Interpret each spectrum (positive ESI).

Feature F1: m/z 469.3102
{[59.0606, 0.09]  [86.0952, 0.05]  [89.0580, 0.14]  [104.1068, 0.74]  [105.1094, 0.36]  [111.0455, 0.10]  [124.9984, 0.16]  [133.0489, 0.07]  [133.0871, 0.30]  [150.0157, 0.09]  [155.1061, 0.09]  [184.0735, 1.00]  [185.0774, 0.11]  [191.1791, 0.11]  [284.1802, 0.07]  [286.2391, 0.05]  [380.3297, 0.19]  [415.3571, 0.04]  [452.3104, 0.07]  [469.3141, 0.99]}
By mass alone: 104.1068 C5H14NO+, 59.0606 C2H7N2+. Possible markers: 104.1068 (choline). No formula scored well. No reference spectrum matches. Retention 5.4 min.

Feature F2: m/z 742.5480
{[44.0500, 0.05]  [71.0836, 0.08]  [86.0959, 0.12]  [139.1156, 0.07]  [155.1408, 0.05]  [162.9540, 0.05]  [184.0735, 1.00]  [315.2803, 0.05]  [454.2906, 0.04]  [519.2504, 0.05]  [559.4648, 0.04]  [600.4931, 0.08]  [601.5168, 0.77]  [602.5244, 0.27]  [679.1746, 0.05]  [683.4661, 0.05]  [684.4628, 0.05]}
By mass alone: 86.0959 C5H12N+, 44.0500 C2H6N+. No formula scored well. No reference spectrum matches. Retention 5.5 min.

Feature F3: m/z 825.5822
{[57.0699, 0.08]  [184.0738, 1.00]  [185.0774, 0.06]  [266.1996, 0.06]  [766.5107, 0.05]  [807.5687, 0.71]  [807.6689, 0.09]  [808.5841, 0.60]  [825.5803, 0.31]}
Losses from the precursor: H2O to 807.5687. By mass alone: 57.0699 C4H9+. No formula scored well. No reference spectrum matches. Retention 5.5 min.

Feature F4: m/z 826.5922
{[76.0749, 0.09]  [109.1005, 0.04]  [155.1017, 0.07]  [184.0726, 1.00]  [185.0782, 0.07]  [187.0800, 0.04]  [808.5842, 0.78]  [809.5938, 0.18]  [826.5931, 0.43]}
C46H85NO9P+; most likely C46H84NO9P as [M+H]+. No structure assigned. Likely class: Glycerophospholipids. Retention 5.5 min.
Fragment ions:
826.5931: C46H85NO9P+ (precursor)
809.5938: C46H84NO8P+•
808.5842: C46H83NO8P+ (loss of H2O)
109.1005: C8H13+
76.0749: C3H10NO+

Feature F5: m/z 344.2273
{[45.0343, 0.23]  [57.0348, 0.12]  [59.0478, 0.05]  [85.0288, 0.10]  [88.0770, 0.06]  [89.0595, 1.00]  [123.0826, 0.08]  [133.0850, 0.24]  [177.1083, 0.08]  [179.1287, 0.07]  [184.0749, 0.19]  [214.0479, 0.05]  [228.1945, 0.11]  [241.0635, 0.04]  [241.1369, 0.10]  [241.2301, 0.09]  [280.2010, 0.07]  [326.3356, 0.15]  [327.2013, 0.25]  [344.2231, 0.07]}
[M+NH4]+ of C14H30O8; best candidate, uncertain: heptaethylene glycol, OCCOCCOCCOCCOCCOCCOCCO. Retention 5.6 min.
Structure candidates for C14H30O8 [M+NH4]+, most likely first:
heptaethylene glycol, OCCOCCOCCOCCOCCOCCOCCO, p=61%
none of these, p=39%
Fragment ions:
344.2231: C14H34NO8+ (precursor)
327.2013: C14H31O8+ (loss of NH3)
228.1945: C13H26NO2+ (loss of CH8O6)
133.0850: C6H13O3+
89.0595: C4H9O2+
85.0288: C4H5O2+
45.0343: C2H5O+

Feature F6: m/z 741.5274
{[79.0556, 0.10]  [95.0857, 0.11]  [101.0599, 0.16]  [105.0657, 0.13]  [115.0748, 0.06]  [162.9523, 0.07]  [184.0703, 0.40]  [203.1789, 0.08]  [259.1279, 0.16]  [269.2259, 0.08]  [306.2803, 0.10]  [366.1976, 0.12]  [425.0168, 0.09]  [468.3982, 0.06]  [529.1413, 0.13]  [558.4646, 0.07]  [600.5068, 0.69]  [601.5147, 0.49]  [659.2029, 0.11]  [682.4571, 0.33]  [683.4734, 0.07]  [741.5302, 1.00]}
Losses from the precursor: C2H8NO4P to 600.5068. By mass alone: 105.0657 C3H9N2O2+, 101.0599 C5H9O2+, 95.0857 C7H11+. No formula scored well. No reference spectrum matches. Retention 5.6 min.

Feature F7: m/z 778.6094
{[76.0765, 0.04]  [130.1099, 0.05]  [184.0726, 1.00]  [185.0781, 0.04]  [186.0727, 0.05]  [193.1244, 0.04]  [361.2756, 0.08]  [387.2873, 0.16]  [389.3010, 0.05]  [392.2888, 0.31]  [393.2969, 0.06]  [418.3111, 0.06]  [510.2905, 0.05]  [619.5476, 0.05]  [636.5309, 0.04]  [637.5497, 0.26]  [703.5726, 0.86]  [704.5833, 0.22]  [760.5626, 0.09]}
Tentatively the lipid LPC 38:4 (C46H86NO7P, [M+H-H2O]+). Retention 5.7 min.
Fragment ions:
637.5497: C36H78O6P+ (loss of C10H7N)
636.5309: C35H75NO6P+ (loss of C11H10)
418.3111: C29H40NO+
387.2873: C25H39O3+
76.0765: C3H10NO+

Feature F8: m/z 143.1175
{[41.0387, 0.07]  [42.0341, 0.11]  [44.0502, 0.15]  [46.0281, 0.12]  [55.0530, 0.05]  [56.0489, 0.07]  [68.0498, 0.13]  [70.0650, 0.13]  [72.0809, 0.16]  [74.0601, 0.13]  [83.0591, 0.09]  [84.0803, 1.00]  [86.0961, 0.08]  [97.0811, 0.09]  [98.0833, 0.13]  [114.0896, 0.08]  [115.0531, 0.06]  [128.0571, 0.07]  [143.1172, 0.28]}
C7H15N2O+; most likely C7H14N2O as [M+H]+. No structure assigned. Retention 5.7 min.
Fragment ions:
143.1172: C7H15N2O+ (precursor)
86.0961: C5H12N+ (loss of C2H3NO)
84.0803: C5H10N+ (loss of C2H5NO)
74.0601: C3H8NO+ (loss of C4H7N)
72.0809: C4H10N+ (loss of C3H5NO)
70.0650: C4H8N+ (loss of C3H7NO)
68.0498: C4H6N+ (loss of C3H9NO)
56.0489: C3H6N+ (loss of C4H9NO)
46.0281: CH4NO+ (loss of C6H11N)
44.0502: C2H6N+ (loss of C5H9NO)
42.0341: C2H4N+ (loss of C5H11NO)
41.0387: C3H5+ (loss of C4H10N2O)

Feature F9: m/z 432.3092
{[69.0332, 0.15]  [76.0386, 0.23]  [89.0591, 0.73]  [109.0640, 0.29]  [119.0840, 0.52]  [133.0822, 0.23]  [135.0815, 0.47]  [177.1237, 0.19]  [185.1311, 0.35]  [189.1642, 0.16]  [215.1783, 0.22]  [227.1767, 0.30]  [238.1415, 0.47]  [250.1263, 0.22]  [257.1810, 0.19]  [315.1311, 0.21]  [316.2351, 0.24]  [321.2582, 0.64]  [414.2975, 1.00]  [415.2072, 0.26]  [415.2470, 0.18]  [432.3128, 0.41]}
The ion is C26H42NO4+. Retention 5.8 min.

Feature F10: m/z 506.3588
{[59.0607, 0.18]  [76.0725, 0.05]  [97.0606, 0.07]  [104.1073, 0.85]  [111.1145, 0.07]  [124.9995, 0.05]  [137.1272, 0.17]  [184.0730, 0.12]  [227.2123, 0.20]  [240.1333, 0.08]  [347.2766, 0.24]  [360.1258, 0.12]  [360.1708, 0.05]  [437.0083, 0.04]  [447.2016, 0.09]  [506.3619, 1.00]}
Tentatively the lipid LPC O-18:2 (C26H52NO6P, [M+H]+). Retention 5.8 min.

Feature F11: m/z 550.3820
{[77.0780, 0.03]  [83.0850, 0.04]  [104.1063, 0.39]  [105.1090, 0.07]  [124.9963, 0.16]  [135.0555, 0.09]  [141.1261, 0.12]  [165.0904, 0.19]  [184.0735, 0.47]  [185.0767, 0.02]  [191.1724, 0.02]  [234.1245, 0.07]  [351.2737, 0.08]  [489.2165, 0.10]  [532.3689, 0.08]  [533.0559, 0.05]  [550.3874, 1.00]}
Losses from the precursor: H2O to 532.3689. By mass alone: 104.1063 C5H14NO+, 83.0850 C6H11+. Possible markers: 104.1063 (choline). No formula scored well. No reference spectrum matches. Retention 5.9 min.

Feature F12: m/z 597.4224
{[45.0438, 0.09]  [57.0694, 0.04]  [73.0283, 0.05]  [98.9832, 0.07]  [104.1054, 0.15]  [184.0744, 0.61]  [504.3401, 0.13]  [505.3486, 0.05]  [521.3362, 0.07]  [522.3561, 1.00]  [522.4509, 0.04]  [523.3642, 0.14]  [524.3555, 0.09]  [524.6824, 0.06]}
Tentatively the lipid PC 21:0 (C29H58NO8P, [M+NH4]+). Retention 6.0 min.
Fragment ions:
522.3561: C26H53NO7P+ (loss of C3H9NO)
98.9832: H4O4P+
73.0283: C3H5O2+
57.0694: C4H9+

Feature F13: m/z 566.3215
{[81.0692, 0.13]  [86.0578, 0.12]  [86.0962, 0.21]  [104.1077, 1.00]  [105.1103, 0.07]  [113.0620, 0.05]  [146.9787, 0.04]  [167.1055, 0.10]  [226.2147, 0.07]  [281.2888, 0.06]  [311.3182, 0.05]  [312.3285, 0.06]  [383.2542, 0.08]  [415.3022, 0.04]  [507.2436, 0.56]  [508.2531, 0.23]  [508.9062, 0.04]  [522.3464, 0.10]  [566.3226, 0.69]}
The ion is C28H50NNaO7P+. A better scan would help confirm this. Retention 6.1 min.

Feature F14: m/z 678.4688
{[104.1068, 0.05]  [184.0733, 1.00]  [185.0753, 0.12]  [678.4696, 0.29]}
Probably PC 27:1;O, C35H68NO9P, as [M+H]+. Retention 6.1 min.
Fragment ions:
678.4696: C35H69NO9P+ (precursor)
104.1068: C5H14NO+

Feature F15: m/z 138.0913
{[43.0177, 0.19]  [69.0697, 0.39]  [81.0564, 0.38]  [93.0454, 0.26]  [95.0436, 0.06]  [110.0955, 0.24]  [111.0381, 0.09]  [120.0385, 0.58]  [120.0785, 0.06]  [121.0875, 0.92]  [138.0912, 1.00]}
C8H12NO+; most likely C8H11NO as [M+H]+. No structure assigned. Retention 6.1 min.
Structure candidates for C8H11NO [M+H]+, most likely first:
7-nitrosoocta-1,4,6-triene, C=CCC=CC=C(C)N=O, p=6%
N-[(2E)-octa-2,4,5,6-tetraen-3-yl]hydroxylamine, CC=C=C=CC(=CC)NO, p=5%
C=C1C=C[N+]2([O-])CCCC12 (in silico), p=3%
none of these, p=86%
Fragment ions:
138.0912: C8H12NO+ (precursor)
121.0875: C8H11N+•
110.0955: C7H12N+ (loss of CO)
69.0697: C5H9+ (loss of C3H3NO)
43.0177: C2H3O+ (loss of C6H9N)

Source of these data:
Sample origin: Homo sapiens
MS platform: 6545 Q-TOF LC/MS
Study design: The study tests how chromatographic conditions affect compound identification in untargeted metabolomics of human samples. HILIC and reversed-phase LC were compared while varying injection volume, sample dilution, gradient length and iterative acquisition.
Dose: 10 uL injection
Data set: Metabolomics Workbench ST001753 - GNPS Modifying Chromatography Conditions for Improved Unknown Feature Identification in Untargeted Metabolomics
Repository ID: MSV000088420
